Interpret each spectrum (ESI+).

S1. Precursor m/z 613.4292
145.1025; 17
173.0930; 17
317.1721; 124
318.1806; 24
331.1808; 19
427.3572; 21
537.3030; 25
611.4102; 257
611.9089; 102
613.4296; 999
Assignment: The ion is C32H62NaO9+. Another ion of the same compound would help confirm this. It comes off at 514 s.

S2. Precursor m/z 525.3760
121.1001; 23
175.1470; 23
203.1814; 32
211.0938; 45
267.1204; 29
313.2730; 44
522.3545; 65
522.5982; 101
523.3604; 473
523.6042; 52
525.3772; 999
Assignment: The ion is C28H54NaO7+. A better scan would help confirm this. It comes off at 515 s.

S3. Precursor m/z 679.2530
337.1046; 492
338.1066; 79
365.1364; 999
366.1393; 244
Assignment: Ranked ion formulas (unconfirmed): C40H39O10+ (87% of fragment height). It comes off at 521 s.

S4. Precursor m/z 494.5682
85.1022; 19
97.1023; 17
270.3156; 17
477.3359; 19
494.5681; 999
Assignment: Ion formula probably C34H72N+. It comes off at 526 s.
Assigned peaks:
  m/z 85.1022 C6H13+
  m/z 97.1023 C7H13+
  m/z 270.3156 C18H40N+
  m/z 494.5681 C34H72N+ (precursor)
Possible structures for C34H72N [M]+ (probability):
  Dihexadecyldimethylammonium, CCCCCCCCCCCCCCCC[N+](C)(C)CCCCCCCCCCCCCCCC: 0.25
  di(hexadecan-7-yl)-dimethylazanium, CCCCCCCCCC(CCCCCC)[N+](C)(C)C(CCCCCC)CCCCCCCCC: 0.04
  dimethyl-bis(4,8,12-trimethyltridecyl)azanium, CC(C)CCCC(C)CCCC(C)CCC[N+](C)(C)CCCC(C)CCCC(C)CCCC(C)C: 0.03
  other: 0.68

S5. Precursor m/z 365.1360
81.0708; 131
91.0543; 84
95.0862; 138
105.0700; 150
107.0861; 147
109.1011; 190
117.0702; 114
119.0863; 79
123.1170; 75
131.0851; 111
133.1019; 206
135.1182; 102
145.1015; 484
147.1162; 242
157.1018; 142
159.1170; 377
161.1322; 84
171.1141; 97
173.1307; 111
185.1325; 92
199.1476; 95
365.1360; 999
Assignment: Ion formula probably C22H21O5+. It comes off at 526 s.
Assigned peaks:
  m/z 81.0708 C6H9+
  m/z 91.0543 C7H7+
  m/z 95.0862 C7H11+
  m/z 105.0700 C8H9+
  m/z 107.0861 C8H11+
  m/z 109.1011 C8H13+
  m/z 117.0702 C9H9+
  m/z 119.0863 C9H11+
  m/z 131.0851 C10H11+
  m/z 133.1019 C10H13+
  m/z 135.1182 C10H15+
  m/z 145.1015 C11H13+
  m/z 147.1162 C11H15+
  m/z 157.1018 C12H13+
  m/z 159.1170 C12H15+
  m/z 185.1325 C14H17+
  m/z 365.1360 C22H21O5+ (precursor)

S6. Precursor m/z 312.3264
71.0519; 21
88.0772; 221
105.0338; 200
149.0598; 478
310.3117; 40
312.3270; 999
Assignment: The ion is C20H42NO+. A better scan would help confirm this. It comes off at 533 s.

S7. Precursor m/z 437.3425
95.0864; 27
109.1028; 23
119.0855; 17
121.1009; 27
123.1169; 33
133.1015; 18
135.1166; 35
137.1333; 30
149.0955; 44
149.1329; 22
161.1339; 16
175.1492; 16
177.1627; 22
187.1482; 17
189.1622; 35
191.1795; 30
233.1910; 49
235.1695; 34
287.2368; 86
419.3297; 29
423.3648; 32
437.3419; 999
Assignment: The ion is C30H45O2+. Likely class: Prenol lipids. A better scan would help confirm this. It comes off at 536 s.
Assigned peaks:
  m/z 95.0864 C7H11+
  m/z 109.1028 C8H13+
  m/z 119.0855 C9H11+
  m/z 121.1009 C9H13+
  m/z 123.1169 C9H15+
  m/z 133.1015 C10H13+
  m/z 135.1166 C10H15+
  m/z 137.1333 C10H17+
  m/z 149.0955 C10H13O+
  m/z 149.1329 C11H17+
  m/z 161.1339 C12H17+
  m/z 175.1492 C13H19+
  m/z 177.1627 C13H21+
  m/z 187.1482 C14H19+
  m/z 189.1622 C14H21+
  m/z 191.1795 C14H23+
  m/z 233.1910 C16H25O+
  m/z 235.1695 C15H23O2+
  m/z 287.2368 C20H31O+
  m/z 419.3297 C30H43O+
  m/z 437.3419 C30H45O2+ (precursor)
Possible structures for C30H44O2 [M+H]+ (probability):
  CC1CCC2(C)CCC3(C)C(=CC(=O)C4C5(C)C=CC(=O)C(C)(C)C5CCC43C)C2C1C (in silico): 0.05
  CC1(C)CCC2(C)CCC3(C)C(=CC(=O)C4C5(C)C=CC(=O)C(C)(C)C5CCC43C)C2C1 (in silico): 0.05
  other: 0.90

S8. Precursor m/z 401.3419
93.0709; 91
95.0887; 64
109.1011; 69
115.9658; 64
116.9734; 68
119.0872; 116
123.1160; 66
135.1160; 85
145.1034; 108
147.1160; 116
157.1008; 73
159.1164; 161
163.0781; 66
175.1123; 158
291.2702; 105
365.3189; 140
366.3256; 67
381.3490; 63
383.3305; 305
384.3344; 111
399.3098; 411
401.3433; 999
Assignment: The ion is C27H45O2+. A better scan would help confirm this. It comes off at 538 s.
Assigned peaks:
  m/z 93.0709 C7H9+
  m/z 109.1011 C8H13+
  m/z 119.0872 C9H11+
  m/z 123.1160 C9H15+
  m/z 135.1160 C10H15+
  m/z 147.1160 C11H15+
  m/z 157.1008 C12H13+
  m/z 159.1164 C12H15+
  m/z 175.1123 C12H15O+
  m/z 291.2702 C20H35O+
  m/z 365.3189 C27H41+
  m/z 383.3305 C27H43O+
  m/z 401.3433 C27H45O2+ (precursor)

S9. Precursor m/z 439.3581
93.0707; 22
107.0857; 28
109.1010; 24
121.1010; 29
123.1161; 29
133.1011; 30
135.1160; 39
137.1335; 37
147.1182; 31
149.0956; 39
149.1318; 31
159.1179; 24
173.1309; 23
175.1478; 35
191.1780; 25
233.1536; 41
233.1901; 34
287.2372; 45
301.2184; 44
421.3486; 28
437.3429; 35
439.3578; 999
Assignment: Ion C30H47O2+, likely [M+H]+ of C30H46O2; structure open. A better scan would help confirm this. It comes off at 547 s.
Assigned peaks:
  m/z 93.0707 C7H9+
  m/z 107.0857 C8H11+
  m/z 109.1010 C8H13+
  m/z 121.1010 C9H13+
  m/z 123.1161 C9H15+
  m/z 133.1011 C10H13+
  m/z 135.1160 C10H15+
  m/z 137.1335 C10H17+
  m/z 147.1182 C11H15+
  m/z 149.0956 C10H13O+
  m/z 149.1318 C11H17+
  m/z 159.1179 C12H15+
  m/z 173.1309 C13H17+
  m/z 175.1478 C13H19+
  m/z 191.1780 C14H23+
  m/z 233.1536 C15H21O2+
  m/z 233.1901 C16H25O+
  m/z 287.2372 C20H31O+
  m/z 301.2184 C20H29O2+
  m/z 421.3486 C30H45O+
  m/z 439.3578 C30H47O2+ (precursor)
Possible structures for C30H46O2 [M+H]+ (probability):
  Olean-12-ene-3,11-dione, CC1(C)CCC2(C)CCC3(C)C(=CC(=O)C4C5(C)CCC(=O)C(C)(C)C5CCC43C)C2C1: 0.06
  CC1CCC2(C)CCC3(C)C(=CC(=O)C4C5(C)CCC(=O)C(C)(C)C5CCC43C)C2C1C: 0.05
  other: 0.89

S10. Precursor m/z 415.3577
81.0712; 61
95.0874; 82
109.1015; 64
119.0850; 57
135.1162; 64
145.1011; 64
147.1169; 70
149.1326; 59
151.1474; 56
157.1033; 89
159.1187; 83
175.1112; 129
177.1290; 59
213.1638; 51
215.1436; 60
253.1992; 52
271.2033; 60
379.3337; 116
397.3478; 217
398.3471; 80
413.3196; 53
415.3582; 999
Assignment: Ion C28H47O2+, likely [M+H]+ of C28H46O2; structure open. A better scan would help confirm this. It comes off at 549 s.
Assigned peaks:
  m/z 81.0712 C6H9+
  m/z 109.1015 C8H13+
  m/z 119.0850 C9H11+
  m/z 135.1162 C10H15+
  m/z 145.1011 C11H13+
  m/z 147.1169 C11H15+
  m/z 149.1326 C11H17+
  m/z 151.1474 C11H19+
  m/z 175.1112 C12H15O+
  m/z 177.1290 C12H17O+
  m/z 213.1638 C16H21+
  m/z 215.1436 C15H19O+
  m/z 271.2033 C19H27O+
  m/z 379.3337 C28H43+
  m/z 397.3478 C28H45O+
  m/z 415.3582 C28H47O2+ (precursor)
Possible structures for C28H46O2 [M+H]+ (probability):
  CC(C)C(C)CCC(C)C1CCC2C3C(C=O)=C4CC(O)CCC4(C)C3CCC12C: 0.21
  C=C1C(=CC=C2CCCC3(C)C2CCC3C(C)CCC(C)C(C)C)CC(O)CC1O: 0.20
  CCC(CCCC1CCC2C3C(=O)C=C4CC(O)CCC4(C)C3CCC12C)C(C)C: 0.05
  CC(CCCC(C)(C)C)C1CCC2C3C(=O)C=C4CC(O)CCC4(C)C3CCC12C: 0.04
  7-Ketocampesterol, CC(C)C(C)CCC(C)C1CCC2C3C(=O)C=C4CC(O)CCC4(C)C3CCC12C: 0.03
  other: 0.47

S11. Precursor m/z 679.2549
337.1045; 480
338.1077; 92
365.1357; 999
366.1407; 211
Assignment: Ranked ion formulas (unconfirmed): C40H39O10+ (90% of fragment height). It comes off at 551 s.

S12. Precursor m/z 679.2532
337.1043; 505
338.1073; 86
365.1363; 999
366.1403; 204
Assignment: Ranked ion formulas (unconfirmed): C40H39O10+ (89% of fragment height). It comes off at 553 s.

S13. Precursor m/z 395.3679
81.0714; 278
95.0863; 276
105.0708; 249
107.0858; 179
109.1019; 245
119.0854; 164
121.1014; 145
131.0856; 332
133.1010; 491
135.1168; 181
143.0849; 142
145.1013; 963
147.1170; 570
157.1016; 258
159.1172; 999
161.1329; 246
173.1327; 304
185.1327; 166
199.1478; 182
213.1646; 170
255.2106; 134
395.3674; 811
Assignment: Ion formula probably C29H47+. It comes off at 554 s.
Assigned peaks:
  m/z 81.0714 C6H9+
  m/z 95.0863 C7H11+
  m/z 105.0708 C8H9+
  m/z 107.0858 C8H11+
  m/z 109.1019 C8H13+
  m/z 119.0854 C9H11+
  m/z 121.1014 C9H13+
  m/z 131.0856 C10H11+
  m/z 133.1010 C10H13+
  m/z 135.1168 C10H15+
  m/z 143.0849 C11H11+
  m/z 145.1013 C11H13+
  m/z 147.1170 C11H15+
  m/z 157.1016 C12H13+
  m/z 159.1172 C12H15+
  m/z 161.1329 C12H17+
  m/z 173.1327 C13H17+
  m/z 185.1327 C14H17+
  m/z 199.1478 C15H19+
  m/z 213.1646 C16H21+
  m/z 255.2106 C19H27+
  m/z 395.3674 C29H47+ (precursor)
Possible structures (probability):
  Ikshusterol, CCC(CCC(C)C1CCC2C3C(O)C=C4CC(O)CCC4(C)C3CCC12C)C(C)C as [M+H-2H2O]+: 0.19
  Stigmast-4-ene-3,6-diol, CCC(CCC(C)C1CCC2C3CC(O)C4=CC(O)CCC4(C)C3CCC12C)C(C)C as [M+H-2H2O]+: 0.04
  CCC(CCC(C)C1CCC2C3C=CC4=CC=CCC4(C)C3CCC12C)C(C)C as [M+H]+: 0.04
  other: 0.73

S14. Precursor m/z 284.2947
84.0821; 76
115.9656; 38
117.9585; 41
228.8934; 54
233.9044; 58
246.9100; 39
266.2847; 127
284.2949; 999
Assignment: Tentatively the lipid SPB 18:1;O (C18H37NO, [M+H]+). It comes off at 557 s.

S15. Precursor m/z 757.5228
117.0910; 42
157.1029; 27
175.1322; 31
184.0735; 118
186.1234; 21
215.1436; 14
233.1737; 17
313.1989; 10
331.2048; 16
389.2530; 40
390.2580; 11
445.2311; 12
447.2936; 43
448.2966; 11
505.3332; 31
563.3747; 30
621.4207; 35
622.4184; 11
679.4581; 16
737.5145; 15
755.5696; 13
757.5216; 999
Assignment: Ion formula probably C42H75N2NaO6P+. Another ion of the same compound would help confirm this. It comes off at 564 s.
Assigned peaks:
  m/z 117.0910 C6H13O2+
  m/z 175.1322 C9H19O3+
  m/z 186.1234 C11H17NNa+
  m/z 215.1436 C15H19O+
  m/z 757.5216 C42H75N2NaO6P+ (precursor)

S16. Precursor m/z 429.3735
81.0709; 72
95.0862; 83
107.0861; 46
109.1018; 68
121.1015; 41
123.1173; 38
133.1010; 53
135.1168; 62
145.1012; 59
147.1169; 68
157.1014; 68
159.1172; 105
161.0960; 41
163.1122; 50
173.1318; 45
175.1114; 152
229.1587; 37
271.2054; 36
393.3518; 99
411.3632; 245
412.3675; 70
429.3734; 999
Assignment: [M+H]+ of C29H48O2; a weak lead is CCC(CCC(C)C1CCC2C3C(=O)C=C4CC(O)CCC4(C)C3CCC12C)C(C)C or something close to it. It comes off at 565 s.
Assigned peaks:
  m/z 81.0709 C6H9+
  m/z 95.0862 C7H11+
  m/z 107.0861 C8H11+
  m/z 109.1018 C8H13+
  m/z 121.1015 C9H13+
  m/z 123.1173 C9H15+
  m/z 133.1010 C10H13+
  m/z 135.1168 C10H15+
  m/z 145.1012 C11H13+
  m/z 147.1169 C11H15+
  m/z 157.1014 C12H13+
  m/z 159.1172 C12H15+
  m/z 161.0960 C11H13O+
  m/z 163.1122 C11H15O+
  m/z 173.1318 C13H17+
  m/z 175.1114 C12H15O+
  m/z 229.1587 C16H21O+
  m/z 271.2054 C19H27O+
  m/z 393.3518 C29H45+
  m/z 411.3632 C29H47O+
  m/z 429.3734 C29H49O2+ (precursor)
Possible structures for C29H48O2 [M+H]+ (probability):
  CCC(CCC(C)C1CCC2C3C(=O)C=C4CC(O)CCC4(C)C3CCC12C)C(C)C: 0.24
  6alpha-hydroxystigmast-4-en-3-one, CCC(CCC(C)C1CCC2C3CC(O)C4=CC(=O)CCC4(C)C3CCC12C)C(C)C: 0.10
  CCC(CCC(C)C1CCC2C3C(C=O)=C4CC(O)CCC4(C)C3CCC12C)C(C)C: 0.05
  other: 0.61

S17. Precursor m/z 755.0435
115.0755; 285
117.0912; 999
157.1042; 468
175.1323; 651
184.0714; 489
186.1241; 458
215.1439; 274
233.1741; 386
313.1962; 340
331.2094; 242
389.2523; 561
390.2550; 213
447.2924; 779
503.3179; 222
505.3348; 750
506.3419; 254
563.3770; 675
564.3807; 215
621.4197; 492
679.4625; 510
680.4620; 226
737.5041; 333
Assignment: Not annotated. It comes off at 567 s.

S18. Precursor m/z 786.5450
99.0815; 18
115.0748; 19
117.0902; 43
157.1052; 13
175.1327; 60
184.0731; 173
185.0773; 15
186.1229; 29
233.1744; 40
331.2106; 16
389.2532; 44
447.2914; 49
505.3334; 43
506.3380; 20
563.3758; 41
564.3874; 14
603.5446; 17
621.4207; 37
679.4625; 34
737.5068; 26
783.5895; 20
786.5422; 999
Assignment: Ion formula probably C44H78NNaO7P+. Another ion of the same compound would help confirm this. It comes off at 575 s.
Assigned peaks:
  m/z 99.0815 C6H11O+
  m/z 115.0748 C6H11O2+
  m/z 117.0902 C6H13O2+
  m/z 175.1327 C9H19O3+
  m/z 186.1229 C11H17NNa+
  m/z 233.1744 C12H25O4+
  m/z 786.5422 C44H78NNaO7P+ (precursor)

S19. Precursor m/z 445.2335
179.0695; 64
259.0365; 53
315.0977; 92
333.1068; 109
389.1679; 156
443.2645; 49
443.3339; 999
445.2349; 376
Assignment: Ion formula probably C20H39NaO7P+. Some main peaks are unassigned, so the spectrum may be mixed. It comes off at 583 s.

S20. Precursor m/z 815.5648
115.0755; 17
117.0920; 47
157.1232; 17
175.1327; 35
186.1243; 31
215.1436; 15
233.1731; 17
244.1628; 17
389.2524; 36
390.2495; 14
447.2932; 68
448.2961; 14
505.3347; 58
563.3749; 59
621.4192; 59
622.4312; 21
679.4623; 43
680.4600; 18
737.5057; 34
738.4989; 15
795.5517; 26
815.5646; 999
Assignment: Ion formula probably C46H81NaO8P+. Another ion of the same compound would help confirm this. It comes off at 588 s.
Assigned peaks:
  m/z 115.0755 C6H11O2+
  m/z 117.0920 C6H13O2+
  m/z 157.1232 C9H17O2+
  m/z 175.1327 C9H19O3+
  m/z 215.1436 C15H19O+
  m/z 233.1731 C12H25O4+
  m/z 737.5057 C40H75NaO8P+
  m/z 815.5646 C46H81NaO8P+ (precursor)

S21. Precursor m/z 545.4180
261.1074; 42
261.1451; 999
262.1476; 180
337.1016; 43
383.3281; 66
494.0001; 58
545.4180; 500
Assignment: Ion C32H58NaO5+, likely [M+Na]+ of C32H58O5; structure open. It comes off at 593 s.
Assigned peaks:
  m/z 261.1074 C13H18NaO4+
  m/z 383.3281 C25H44NaO+
  m/z 545.4180 C32H58NaO5+ (precursor)
Possible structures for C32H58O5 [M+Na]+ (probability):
  CCCCCCCCCCCCCCCCCC(=O)OC1CCC(C)C23OC(C)C(CC(O)C12C)C3O (in silico): 0.04
  CCCCCCCCCCCCCCCCCC(=O)OC1CCC(O)C2CC(=O)OC(C)CCCCC12 (in silico): 0.03
  CCCCCCCCCCCCCCCCCOC1OC2OC3(C)CCC4C(C)CCC(C1C)C24OO3 (in silico): 0.03
  other: 0.90

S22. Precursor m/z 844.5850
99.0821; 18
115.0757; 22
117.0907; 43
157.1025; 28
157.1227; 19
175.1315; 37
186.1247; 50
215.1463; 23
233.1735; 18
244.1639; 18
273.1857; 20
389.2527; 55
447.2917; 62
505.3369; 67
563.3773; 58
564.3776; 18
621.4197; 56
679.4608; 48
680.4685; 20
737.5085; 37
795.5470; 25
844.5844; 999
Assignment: Low-mass fragments fit 99.0821 C6H11O+. It comes off at 602 s.

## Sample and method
Source: Homo sapiens
Mass spectrometer: maXis
Preparation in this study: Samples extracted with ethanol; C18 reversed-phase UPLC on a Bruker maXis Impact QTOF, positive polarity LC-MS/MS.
Material: oral cavity swab
Clinical group: healthy late preterm infant
Method: C18 RP-UPLC maXis Impact positive mode
